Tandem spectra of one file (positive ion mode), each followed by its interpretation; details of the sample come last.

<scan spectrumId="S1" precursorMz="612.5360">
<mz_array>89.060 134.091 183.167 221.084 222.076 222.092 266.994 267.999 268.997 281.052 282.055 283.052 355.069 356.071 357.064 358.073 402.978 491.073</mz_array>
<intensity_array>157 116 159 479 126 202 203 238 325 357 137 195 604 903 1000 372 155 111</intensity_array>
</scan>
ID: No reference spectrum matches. No confident formula. Fragments with one fitting formula: 89.060 C4H9O2+. RT = 7.9 min

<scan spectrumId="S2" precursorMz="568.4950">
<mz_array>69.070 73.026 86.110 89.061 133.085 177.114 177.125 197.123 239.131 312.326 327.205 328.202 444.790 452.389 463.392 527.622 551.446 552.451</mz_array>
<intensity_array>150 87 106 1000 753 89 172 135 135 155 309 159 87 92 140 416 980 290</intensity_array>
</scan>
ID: Best ion formula, uncertain: C34H66NO5+. RT = 7.9 min

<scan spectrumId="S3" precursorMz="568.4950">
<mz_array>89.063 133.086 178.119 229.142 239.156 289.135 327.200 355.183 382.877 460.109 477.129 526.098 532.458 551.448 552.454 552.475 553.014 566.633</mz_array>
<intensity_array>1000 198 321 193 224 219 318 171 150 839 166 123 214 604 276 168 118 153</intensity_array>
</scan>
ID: Best ion formula, uncertain: C34H66NO5+. Some main peaks are unassigned, so the spectrum may be mixed. RT = 7.9 min

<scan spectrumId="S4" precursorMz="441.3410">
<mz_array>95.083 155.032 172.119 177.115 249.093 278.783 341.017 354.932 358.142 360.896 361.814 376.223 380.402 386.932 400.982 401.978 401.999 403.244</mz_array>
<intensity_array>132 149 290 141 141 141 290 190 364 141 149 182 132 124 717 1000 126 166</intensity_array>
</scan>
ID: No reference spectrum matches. No confident formula. Fragments with one fitting formula: 172.119 C6H14N5O+. RT = 8.0 min

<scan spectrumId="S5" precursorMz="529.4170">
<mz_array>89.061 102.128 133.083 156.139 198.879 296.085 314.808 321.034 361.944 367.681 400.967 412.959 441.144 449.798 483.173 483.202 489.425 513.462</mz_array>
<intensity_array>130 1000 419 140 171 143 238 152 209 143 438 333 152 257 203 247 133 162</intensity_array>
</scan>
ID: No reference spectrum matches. No confident formula. Fragments with one fitting formula: 156.139 C9H18NO+, 102.128 C6H16N+. RT = 8.0 min

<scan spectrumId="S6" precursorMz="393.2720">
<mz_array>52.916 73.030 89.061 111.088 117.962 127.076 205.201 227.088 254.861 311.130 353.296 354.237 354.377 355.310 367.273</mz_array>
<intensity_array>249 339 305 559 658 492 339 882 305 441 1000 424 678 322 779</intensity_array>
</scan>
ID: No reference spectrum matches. No confident formula. Fragments with one fitting formula: 127.076 C7H11O2+, 89.061 C4H9O2+. RT = 8.0 min

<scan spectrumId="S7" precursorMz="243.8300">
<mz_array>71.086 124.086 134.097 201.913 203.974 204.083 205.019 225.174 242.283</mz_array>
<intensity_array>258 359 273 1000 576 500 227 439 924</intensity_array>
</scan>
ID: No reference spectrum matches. No confident formula. RT = 8.2 min

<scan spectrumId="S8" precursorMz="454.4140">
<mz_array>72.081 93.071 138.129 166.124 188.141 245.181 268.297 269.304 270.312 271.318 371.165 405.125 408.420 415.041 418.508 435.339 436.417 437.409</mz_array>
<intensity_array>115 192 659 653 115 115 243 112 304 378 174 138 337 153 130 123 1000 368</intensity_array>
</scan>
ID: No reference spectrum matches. No confident formula. Fragments with one fitting formula: 166.124 C10H16NO+, 138.129 C9H16N+, 72.081 C4H10N+. RT = 8.2 min

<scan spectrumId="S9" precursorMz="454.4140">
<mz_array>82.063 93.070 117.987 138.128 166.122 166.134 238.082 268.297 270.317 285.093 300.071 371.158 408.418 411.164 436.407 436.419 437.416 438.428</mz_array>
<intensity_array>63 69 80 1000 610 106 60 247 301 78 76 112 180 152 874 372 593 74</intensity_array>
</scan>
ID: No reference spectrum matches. No confident formula. Fragments with one fitting formula: 166.134 C9H16N3+, 138.128 C9H16N+, 93.070 C7H9+. RT = 8.2 min

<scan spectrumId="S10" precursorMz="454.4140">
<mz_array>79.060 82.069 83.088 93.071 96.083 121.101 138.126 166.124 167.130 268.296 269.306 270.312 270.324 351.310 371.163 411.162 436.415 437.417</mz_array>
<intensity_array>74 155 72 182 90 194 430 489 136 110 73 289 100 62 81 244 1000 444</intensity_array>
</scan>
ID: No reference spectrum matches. No confident formula. Fragments with one fitting formula: 166.124 C10H16NO+, 121.101 C9H13+, 93.071 C7H9+. RT = 8.2 min

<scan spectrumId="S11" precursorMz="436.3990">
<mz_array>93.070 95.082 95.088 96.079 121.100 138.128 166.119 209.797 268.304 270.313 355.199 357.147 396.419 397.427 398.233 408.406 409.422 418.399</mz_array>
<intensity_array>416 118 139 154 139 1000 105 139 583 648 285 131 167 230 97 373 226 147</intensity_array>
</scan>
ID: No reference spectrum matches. No confident formula. Fragments with one fitting formula: 138.128 C9H16N+, 93.070 C7H9+. RT = 8.2 min

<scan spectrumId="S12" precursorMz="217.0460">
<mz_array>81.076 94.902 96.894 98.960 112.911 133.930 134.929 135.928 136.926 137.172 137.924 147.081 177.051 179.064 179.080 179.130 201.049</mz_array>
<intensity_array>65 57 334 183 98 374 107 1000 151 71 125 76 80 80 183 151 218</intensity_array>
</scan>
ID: Likely inorganic or metal-containing ion. RT = 8.3 min

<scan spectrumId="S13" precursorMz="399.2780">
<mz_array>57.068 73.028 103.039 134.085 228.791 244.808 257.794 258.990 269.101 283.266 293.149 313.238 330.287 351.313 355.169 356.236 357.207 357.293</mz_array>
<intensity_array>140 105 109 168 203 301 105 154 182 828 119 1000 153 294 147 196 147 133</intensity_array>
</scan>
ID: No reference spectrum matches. No confident formula. Fragments with one fitting formula: 103.039 C4H7O3+, 73.028 C3H5O2+. RT = 8.3 min

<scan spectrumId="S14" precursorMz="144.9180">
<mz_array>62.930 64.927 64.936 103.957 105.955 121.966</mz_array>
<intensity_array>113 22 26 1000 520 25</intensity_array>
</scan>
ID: Likely inorganic or metal-containing ion. RT = 8.4 min

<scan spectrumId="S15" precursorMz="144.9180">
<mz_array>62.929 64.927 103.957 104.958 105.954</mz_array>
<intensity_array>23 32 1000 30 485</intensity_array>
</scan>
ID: Likely inorganic or metal-containing ion. RT = 8.4 min

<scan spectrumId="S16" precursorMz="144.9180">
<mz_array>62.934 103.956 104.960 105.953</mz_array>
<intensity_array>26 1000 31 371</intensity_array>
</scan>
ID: Likely inorganic or metal-containing ion. RT = 8.4 min

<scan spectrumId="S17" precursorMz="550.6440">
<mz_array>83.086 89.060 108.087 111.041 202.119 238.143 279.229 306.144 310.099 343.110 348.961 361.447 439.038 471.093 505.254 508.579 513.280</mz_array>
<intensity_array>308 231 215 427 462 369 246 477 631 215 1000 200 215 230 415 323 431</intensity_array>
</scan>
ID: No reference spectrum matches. No confident formula. Fragments with one fitting formula: 89.060 C4H9O2+, 83.086 C6H11+. RT = 8.4 min

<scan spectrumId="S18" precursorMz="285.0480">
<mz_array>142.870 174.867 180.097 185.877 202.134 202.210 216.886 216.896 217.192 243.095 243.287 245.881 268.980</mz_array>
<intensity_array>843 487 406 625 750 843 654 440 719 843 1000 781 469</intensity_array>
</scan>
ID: Best ion formula, uncertain: C10H13N4O2S2+. RT = 8.4 min

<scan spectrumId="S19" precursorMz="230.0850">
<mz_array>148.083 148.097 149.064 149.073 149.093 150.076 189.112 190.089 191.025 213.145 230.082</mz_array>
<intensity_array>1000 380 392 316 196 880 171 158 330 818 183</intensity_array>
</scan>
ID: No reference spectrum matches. No confident formula. RT = 8.5 min

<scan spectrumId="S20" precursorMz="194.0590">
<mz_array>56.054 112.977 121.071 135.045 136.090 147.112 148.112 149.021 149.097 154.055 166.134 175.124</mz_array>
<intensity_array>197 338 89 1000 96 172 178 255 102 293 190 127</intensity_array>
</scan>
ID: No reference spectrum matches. No confident formula. RT = 8.6 min

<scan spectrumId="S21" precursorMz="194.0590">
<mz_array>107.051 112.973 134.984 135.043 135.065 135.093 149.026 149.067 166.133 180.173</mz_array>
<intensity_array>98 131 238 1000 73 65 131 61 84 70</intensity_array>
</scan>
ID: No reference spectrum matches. No confident formula. Mass differences fit C3H9N to 134.984. RT = 8.6 min

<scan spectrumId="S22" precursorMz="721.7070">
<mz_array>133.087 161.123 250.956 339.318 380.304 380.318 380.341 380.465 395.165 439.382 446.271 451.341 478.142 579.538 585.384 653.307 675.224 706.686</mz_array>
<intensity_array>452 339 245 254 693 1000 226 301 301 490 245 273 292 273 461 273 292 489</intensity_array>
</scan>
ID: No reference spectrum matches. No confident formula. RT = 8.6 min

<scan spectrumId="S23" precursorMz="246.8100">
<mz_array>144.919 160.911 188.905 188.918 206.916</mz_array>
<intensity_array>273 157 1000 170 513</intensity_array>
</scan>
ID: Likely inorganic or metal-containing ion. RT = 8.6 min

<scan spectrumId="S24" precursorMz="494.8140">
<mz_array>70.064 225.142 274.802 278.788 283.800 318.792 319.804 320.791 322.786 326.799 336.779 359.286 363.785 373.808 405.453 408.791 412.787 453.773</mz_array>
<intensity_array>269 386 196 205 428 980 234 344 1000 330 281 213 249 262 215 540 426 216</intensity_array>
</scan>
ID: Likely inorganic or metal-containing ion. RT = 8.6 min

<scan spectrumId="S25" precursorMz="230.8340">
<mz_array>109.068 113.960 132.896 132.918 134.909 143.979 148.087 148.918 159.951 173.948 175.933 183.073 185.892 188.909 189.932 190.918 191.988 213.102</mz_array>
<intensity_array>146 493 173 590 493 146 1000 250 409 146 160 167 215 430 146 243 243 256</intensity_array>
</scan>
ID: Best ion formula, uncertain: C4HBrKS2+. RT = 8.6 min

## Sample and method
Study organism: Lecanicillium psalliotae
Instrument: Xevo TQ MS
Study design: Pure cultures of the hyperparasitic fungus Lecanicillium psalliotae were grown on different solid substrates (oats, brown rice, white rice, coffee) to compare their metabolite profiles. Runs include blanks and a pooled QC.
This injection: strain: H35
Study: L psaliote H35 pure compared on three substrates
